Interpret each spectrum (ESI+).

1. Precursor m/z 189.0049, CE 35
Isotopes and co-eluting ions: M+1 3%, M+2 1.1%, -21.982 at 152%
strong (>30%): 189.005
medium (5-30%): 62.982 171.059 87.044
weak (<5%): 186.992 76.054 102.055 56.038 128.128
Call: No formula scored well. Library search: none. Eluted at 377 s.

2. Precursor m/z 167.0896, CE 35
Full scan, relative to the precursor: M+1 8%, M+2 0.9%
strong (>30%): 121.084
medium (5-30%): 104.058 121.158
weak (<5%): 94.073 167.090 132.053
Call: Ion formula C9H12NO2+; adduct and structure open. The selected precursor is its M+1 isotope peak. Eluted at 376 s.

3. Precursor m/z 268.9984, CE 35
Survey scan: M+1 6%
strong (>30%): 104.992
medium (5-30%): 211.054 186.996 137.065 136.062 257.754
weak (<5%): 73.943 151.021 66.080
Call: Probably not a sample metabolite as such: salt cluster ion, C6H9O6Na4+. Confidence 0.97. Eluted at 374 s.

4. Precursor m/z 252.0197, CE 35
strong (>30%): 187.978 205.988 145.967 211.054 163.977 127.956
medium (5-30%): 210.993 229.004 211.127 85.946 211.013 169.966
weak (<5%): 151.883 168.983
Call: Likely inorganic or metal-containing ion. Confidence 0.80. Eluted at 374 s.

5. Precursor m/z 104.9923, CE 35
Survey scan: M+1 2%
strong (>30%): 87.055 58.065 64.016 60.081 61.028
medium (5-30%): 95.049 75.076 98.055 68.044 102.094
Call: No formula scored well. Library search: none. Eluted at 374 s.

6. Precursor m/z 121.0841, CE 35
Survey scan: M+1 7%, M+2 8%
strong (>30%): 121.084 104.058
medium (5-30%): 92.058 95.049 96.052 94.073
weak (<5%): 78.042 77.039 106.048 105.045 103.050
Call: Ion formula C8H10N+; adduct and structure open. The selected precursor is its M+1 isotope peak. Eluted at 376 s.

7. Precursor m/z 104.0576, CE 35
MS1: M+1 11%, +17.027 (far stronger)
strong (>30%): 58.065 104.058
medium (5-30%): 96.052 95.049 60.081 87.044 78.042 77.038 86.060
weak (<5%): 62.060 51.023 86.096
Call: Fragments with one fitting formula: 58.065 C3H8N+. No formula scored well. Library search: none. Eluted at 373 s.

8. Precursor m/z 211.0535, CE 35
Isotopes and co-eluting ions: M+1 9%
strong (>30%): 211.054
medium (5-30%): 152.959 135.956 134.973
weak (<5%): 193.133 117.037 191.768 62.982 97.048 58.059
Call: Likely inorganic or metal-containing ion. A better scan would help confirm this. Confidence 0.78. Eluted at 375 s.

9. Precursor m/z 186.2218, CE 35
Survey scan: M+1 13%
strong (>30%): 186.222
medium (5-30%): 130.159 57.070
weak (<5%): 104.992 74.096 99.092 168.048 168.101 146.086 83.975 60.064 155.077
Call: Ion formula C12H28N+; adduct and structure open. A better scan would help confirm this. Confidence 0.98. Eluted at 374 s.
Annotated peaks: 57.070 = C4H9+; 74.096 = C4H12N+; 130.159 = C8H20N+ (C4H8 lost); 186.222 = precursor

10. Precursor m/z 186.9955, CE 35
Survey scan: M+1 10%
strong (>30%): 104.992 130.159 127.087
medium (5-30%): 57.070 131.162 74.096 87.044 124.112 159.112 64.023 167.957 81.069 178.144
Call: No formula scored well. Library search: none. Eluted at 377 s.

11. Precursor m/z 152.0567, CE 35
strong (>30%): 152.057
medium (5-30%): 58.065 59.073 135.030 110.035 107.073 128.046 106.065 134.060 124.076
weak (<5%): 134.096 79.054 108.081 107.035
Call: Mass differences fit NH3 to 135.030. Fragments with one fitting formula: 135.030 C5H3N4O+, 110.035 C4H4N3O+, 107.035 C4H3N4+, 106.065 C7H8N+, 79.054 C6H7+, 58.065 C3H8N+. No formula scored well. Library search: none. The spectrum may be mixed. Eluted at 373 s.

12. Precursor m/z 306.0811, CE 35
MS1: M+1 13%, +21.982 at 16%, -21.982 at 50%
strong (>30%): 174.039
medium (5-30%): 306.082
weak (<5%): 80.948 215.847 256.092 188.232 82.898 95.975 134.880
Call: Ion formula probably C10H13N5NaO5+. Confidence 0.62. Eluted at 374 s.
Possible structures for C10H13N5O5 [M+Na]+ (probability): Guanosine, Nc1nc2c(ncn2C2OC(CO)C(O)C2O)c(=O)[nH]1 49%; something else 51%
Annotated peaks: 174.039 = C5H5N5NaO+; 306.082 = precursor

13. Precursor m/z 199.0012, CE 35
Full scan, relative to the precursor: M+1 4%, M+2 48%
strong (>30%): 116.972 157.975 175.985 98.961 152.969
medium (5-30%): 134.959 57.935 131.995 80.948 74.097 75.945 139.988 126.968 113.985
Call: Likely inorganic or metal-containing ion. Confidence 0.80. Eluted at 375 s.

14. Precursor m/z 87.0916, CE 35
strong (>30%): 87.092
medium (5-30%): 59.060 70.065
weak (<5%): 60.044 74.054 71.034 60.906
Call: Likely Piperazine, C1CNCCN1 (C4H10N2, [M+H]+). A better scan would help confirm this. Confidence 0.76. The spectrum may be mixed. Eluted at 375 s.
Possible structures for C4H10N2 [M+H]+ (probability): Piperazine, C1CNCCN1 76%; something else 24%
Annotated peaks: 59.060 = C2H7N2+ (C2H4 lost); 70.065 = C4H8N+ (NH3 lost); 87.092 = precursor

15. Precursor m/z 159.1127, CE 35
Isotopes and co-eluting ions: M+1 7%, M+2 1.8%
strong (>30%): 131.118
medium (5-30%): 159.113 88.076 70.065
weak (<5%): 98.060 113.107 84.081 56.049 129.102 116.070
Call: Likely 4-(2-hydroxyethyl)piperazine-1-carbaldehyde, O=CN1CCN(CCO)CC1 (C7H14N2O2, [M+H]+). Confidence 0.74. Eluted at 375 s.
Possible structures for C7H14N2O2 [M+H]+ (probability): 4-(2-hydroxyethyl)piperazine-1-carbaldehyde, O=CN1CCN(CCO)CC1 74%; 1-(2-hydroxyethyl)-3-methylpiperazin-2-one, CC1NCCN(CCO)C1=O 3%; something else 23%
Annotated peaks: 70.065 = C4H8N+ (C3H7NO2 lost); 88.076 = C4H10NO+ (C3H5NO lost); 98.060 = C5H8NO+ (C2H7NO lost); 113.107 = C6H13N2+ (CH2O2 lost); 131.118 = C6H15N2O+ (CO lost); 159.113 = precursor

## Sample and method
Species: Homo sapiens
Acquired on: Thermo Orbitrap Fusion Lumos Tribrid
Sample: method: HILIC positive mode; material: pre-infusion CD19 CAR-T cells; clinical group: leukemia; outcome: Long term responders; sample source: CAR-T cells
Data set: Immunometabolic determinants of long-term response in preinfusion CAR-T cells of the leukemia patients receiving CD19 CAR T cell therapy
